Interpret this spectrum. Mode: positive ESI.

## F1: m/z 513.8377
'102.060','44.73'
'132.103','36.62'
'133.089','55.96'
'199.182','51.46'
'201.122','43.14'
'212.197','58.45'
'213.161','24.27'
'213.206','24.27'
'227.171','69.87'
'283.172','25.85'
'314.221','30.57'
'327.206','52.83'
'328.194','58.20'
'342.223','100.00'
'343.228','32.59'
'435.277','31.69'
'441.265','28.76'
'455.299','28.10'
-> Fragments with one fitting formula: 132.103 C6H14NO2+. Formula: undetermined. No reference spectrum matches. RT = 401 s

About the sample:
Organism: Bacillus subtilis
MS platform: maXis
Study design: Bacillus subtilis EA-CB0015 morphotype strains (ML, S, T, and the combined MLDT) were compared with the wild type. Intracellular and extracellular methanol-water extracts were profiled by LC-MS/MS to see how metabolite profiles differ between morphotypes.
Sample: genotype: morphotype S; strain: EA-CB0015
Study: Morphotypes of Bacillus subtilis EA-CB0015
